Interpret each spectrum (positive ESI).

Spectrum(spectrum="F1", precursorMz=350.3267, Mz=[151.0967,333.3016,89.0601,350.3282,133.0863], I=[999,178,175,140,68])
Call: [M+NH4]+ of C19H40O4; a weak lead is 2-[2-(2-tridecoxyethoxy)ethoxy]ethanol, CCCCCCCCCCCCCOCCOCCOCCO or something close to it. Likely class: Organooxygen compounds. (p = 0.51). Eluted at 139 s.
Fragment ions: 350.3282 C19H44NO4+ precursor; 333.3016 C19H41O4+; 151.0967 C6H15O4+
Structure candidates for C19H40O4 [M+NH4]+, most likely first: 2-[2-(2-tridecoxyethoxy)ethoxy]ethanol, CCCCCCCCCCCCCOCCOCCOCCO (51%); not listed (49%)

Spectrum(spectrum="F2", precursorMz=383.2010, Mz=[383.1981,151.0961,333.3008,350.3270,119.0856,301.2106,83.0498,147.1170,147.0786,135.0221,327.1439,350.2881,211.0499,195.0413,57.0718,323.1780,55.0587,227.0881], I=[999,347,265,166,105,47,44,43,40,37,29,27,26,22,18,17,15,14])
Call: Low-mass fragments fit 147.1170 C11H15+, 119.0856 C9H11+. Formula: undetermined. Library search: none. Eluted at 139 s.

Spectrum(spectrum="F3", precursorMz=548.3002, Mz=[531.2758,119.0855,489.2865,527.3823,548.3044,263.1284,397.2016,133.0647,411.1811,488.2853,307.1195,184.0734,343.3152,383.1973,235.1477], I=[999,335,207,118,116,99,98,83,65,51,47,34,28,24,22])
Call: Best ion formula, uncertain: C33H42NO6+. (p = 0.90). Eluted at 139 s.
Fragment ions: 548.3044 C33H42NO6+ precursor; 531.2758 C33H39O6+; 489.2865 C31H39NO4+•; 411.1811 C24H27O6+; 397.2016 C24H29O5+; 307.1195 C16H19O6+; 263.1284 C15H19O4+; 133.0647 C9H9O+; 119.0855 C9H11+

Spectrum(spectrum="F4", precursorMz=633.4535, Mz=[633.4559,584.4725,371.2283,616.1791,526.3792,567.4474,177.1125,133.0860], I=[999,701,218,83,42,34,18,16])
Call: Best ion formula, uncertain: C32H66NaO10+. This ion alone may not settle the call. Eluted at 140 s.

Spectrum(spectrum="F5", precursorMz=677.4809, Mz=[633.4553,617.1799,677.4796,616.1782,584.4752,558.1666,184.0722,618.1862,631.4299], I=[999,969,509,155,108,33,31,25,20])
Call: Best ion formula, uncertain: C34H70NaO11+. This ion alone may not settle the call. Eluted at 140 s.

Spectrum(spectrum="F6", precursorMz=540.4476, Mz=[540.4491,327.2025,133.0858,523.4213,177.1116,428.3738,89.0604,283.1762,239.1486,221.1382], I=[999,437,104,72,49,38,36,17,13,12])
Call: Ion C28H62NO8+, likely [M+NH4]+ of C28H58O8; structure open. (p = 0.87). Eluted at 142 s.
Fragment ions: 540.4491 C28H62NO8+ precursor; 523.4213 C28H59O8+; 428.3738 C25H50NO4+; 327.2025 C14H31O8+
Structure candidates for C28H58O8 [M+NH4]+, most likely first: CCCCCCCCCCCCCCOCCOCCOCCOCCOCCOCCOCCO (26%); CCCCCCCCCCCCC(C)OCCOCCOCCOCCOCCOCCOCCO (in silico) (6%); not listed (68%)

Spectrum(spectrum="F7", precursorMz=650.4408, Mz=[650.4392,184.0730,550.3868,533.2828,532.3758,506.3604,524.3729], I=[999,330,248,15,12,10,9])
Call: Tentatively the lipid PC 25:1;O (C33H64NO9P, [M+H]+). (p = 0.51). Eluted at 143 s.
Fragment ions: 650.4392 C33H65NO9P+ precursor; 550.3868 C28H57NO7P+; 184.0730 C5H15NO4P+

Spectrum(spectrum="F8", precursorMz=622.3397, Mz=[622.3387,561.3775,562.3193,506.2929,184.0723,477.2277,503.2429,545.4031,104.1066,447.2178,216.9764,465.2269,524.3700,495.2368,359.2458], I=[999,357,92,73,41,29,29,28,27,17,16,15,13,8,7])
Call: Losses from the precursor: C2H4O2 to 562.3193. Low-mass fragments fit 104.1066 C5H14NO+. Formula: undetermined. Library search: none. Eluted at 146 s.

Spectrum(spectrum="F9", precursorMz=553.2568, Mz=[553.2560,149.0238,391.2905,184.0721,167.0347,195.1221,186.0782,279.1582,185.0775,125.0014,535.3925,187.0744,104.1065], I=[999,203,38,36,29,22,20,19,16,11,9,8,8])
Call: Ion C33H38NaO6+, likely [M+Na]+ of C33H38O6; structure open. This ion alone may not settle the call. (p = 0.77). Eluted at 156 s.
Fragment ions: 553.2560 C33H38NaO6+ precursor; 195.1221 C8H19O5+; 167.0347 C8H7O4+; 149.0238 C8H5O3+

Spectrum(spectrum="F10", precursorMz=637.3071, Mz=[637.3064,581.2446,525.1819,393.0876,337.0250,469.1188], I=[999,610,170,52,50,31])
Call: Best ion formula, uncertain: C33H51O8P2+. This ion alone may not settle the call. (p = 0.76). Eluted at 157 s.
Fragment ions: 637.3064 C33H51O8P2+ precursor; 581.2446 C29H43O8P2+; 525.1819 C25H35O8P2+; 469.1188 C21H27O8P2+; 393.0876 C15H23O8P2+

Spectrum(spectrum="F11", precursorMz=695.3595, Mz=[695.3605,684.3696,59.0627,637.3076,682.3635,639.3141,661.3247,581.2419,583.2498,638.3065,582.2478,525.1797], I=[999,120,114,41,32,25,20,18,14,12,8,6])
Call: Best ion formula, uncertain: C35H57N2O8P2+. This ion alone may not settle the call. Eluted at 158 s.

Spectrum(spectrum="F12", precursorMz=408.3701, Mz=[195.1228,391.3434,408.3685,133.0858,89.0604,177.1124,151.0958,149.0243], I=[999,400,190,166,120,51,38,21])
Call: [M+NH4]+ of C22H46O5; a weak lead is 2-[2-[2-(2-tetradecoxyethoxy)ethoxy]ethoxy]ethanol, CCCCCCCCCCCCCCOCCOCCOCCOCCO or something close to it. (p = 0.51). Eluted at 159 s.
Fragment ions: 408.3685 C22H50NO5+ precursor; 391.3434 C22H47O5+; 195.1228 C8H19O5+
Structure candidates for C22H46O5 [M+NH4]+, most likely first: 2-[2-[2-(2-tetradecoxyethoxy)ethoxy]ethoxy]ethanol, CCCCCCCCCCCCCCOCCOCCOCCOCCO (51%); not listed (49%)

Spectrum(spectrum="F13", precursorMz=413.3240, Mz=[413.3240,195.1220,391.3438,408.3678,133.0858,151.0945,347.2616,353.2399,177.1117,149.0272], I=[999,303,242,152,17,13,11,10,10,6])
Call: Best ion formula, uncertain: C22H46NaO5+. This ion alone may not settle the call. Eluted at 159 s.

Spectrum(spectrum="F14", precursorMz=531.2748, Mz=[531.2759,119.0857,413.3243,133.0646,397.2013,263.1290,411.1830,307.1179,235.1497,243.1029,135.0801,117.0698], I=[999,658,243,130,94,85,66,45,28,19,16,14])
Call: Best ion formula, uncertain: C33H39O6+. This ion alone may not settle the call. (p = 0.66). Eluted at 159 s.
Fragment ions: 531.2759 C33H39O6+ precursor; 411.1830 C24H27O6+; 397.2013 C24H29O5+; 307.1179 C16H19O6+; 263.1290 C15H19O4+; 235.1497 C18H19+; 133.0646 C9H9O+; 119.0857 C9H11+

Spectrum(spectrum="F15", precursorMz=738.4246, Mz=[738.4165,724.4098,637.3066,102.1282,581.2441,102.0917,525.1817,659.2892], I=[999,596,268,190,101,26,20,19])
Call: Low-mass fragments fit 102.1282 C6H16N+. Ranked ion formulas (unconfirmed): C35H64NO15+ (88% of fragment height). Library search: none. Eluted at 160 s.

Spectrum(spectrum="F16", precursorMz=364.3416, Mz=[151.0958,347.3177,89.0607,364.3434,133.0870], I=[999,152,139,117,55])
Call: [M+NH4]+ of C20H42O4; probably 2-[2-(2-tetradecoxyethoxy)ethoxy]ethanol, CCCCCCCCCCCCCCOCCOCCOCCO or a near isomer. Likely class: Organooxygen compounds. (p = 0.72). Eluted at 161 s.
Fragment ions: 364.3434 C20H46NO4+ precursor; 347.3177 C20H43O4+; 151.0958 C6H15O4+
Structure candidates for C20H42O4 [M+NH4]+, most likely first: 2-[2-(2-tetradecoxyethoxy)ethoxy]ethanol, CCCCCCCCCCCCCCOCCOCCOCCO (72%); not listed (28%)

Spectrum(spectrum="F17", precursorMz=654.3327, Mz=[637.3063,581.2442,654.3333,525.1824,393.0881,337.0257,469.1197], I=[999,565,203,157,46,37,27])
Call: Tentatively CC(C)(C)c1ccc(OP2(=O)OCC3(CO2)COP(=O)(Oc2ccc(C(C)(C)C)cc2C(C)(C)C)OC3)c(C(C)(C)C)c1 (C33H50O8P2, [M+NH4]+). (p = 0.63). Eluted at 166 s.
Fragment ions: 654.3333 C33H54NO8P2+ precursor; 637.3063 C33H51O8P2+; 581.2442 C29H43O8P2+; 525.1824 C25H35O8P2+; 393.0881 C15H23O8P2+
Structure candidates for C33H50O8P2 [M+NH4]+, most likely first: CC(C)(C)c1ccc(OP2(=O)OCC3(CO2)COP(=O)(Oc2ccc(C(C)(C)C)cc2C(C)(C)C)OC3)c(C(C)(C)C)c1 (63%); not listed (37%)

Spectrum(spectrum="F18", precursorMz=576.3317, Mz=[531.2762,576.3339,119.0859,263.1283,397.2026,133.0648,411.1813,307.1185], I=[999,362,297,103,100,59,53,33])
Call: Losses from the precursor: C2H7N to 531.2762. Low-mass fragments fit 119.0859 C9H11+. Ranked ion formulas (unconfirmed): C28H51NO9P+ (100% of fragment height); C35H46NO6+ (100% of fragment height). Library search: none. Eluted at 170 s.

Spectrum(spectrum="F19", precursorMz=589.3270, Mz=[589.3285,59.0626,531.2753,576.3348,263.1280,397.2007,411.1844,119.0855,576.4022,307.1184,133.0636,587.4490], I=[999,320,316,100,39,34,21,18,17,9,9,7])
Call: Best ion formula, uncertain: C35H45N2O6+. This ion alone may not settle the call. Eluted at 170 s.

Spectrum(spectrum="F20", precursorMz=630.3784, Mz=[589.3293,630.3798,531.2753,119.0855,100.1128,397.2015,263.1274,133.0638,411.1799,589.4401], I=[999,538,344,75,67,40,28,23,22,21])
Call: Low-mass fragments fit 119.0855 C9H11+, 100.1128 C6H14N+. Formula: undetermined. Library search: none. Eluted at 171 s.

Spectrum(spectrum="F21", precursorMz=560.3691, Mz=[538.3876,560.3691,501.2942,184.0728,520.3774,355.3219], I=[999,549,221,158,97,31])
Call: Composition C27H56NNaO7P+; not identified further. Much of the strong signal is not assigned to this ion. Eluted at 175 s.

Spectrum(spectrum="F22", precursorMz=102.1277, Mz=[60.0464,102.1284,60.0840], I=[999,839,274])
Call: Best ion formula, uncertain: C6H16N+. Much of the strong signal is not assigned to this ion. Eluted at 179 s.

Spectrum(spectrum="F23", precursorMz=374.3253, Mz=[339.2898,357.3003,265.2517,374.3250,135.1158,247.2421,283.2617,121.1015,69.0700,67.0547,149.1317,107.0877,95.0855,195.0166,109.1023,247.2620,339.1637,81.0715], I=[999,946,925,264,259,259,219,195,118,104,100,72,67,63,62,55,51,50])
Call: Likely the lipid MG 18:1 (C21H40O4, [M+NH4]+). (p = 0.90). Eluted at 179 s.
Fragment ions: 374.3250 C21H44NO4+ precursor; 357.3003 C21H41O4+; 339.2898 C21H39O3+; 283.2617 C18H35O2+; 265.2517 C18H33O+; 247.2421 C18H31+; 149.1317 C11H17+; 135.1158 C10H15+; 121.1015 C9H13+; 109.1023 C8H13+; 95.0855 C7H11+; 69.0700 C5H9+; 67.0547 C5H7+

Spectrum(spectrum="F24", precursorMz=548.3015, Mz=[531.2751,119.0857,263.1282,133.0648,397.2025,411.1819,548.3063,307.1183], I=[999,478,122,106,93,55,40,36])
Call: Ion C33H42NO6+, likely [M+NH4]+ of C33H38O6; structure open. (p = 0.90). Eluted at 182 s.
Fragment ions: 548.3063 C33H42NO6+ precursor; 531.2751 C33H39O6+; 411.1819 C24H27O6+; 397.2025 C24H29O5+; 263.1282 C15H19O4+; 133.0648 C9H9O+; 119.0857 C9H11+

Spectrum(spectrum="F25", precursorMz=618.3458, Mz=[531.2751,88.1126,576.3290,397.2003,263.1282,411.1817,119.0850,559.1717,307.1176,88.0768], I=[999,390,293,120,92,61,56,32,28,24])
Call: Low-mass fragments fit 88.1126 C5H14N+. Ranked ion formulas (unconfirmed): C37H48NO7+ (92% of fragment height). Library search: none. Eluted at 183 s.

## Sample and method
Sample origin: Mus musculus
Study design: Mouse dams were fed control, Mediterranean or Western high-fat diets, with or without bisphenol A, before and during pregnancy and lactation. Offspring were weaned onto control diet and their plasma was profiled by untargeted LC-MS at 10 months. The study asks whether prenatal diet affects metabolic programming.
Sample metadata: time: 10 months; material: plasma; treatment: maternal Mediterranean high-fat diet, no BPA
Title: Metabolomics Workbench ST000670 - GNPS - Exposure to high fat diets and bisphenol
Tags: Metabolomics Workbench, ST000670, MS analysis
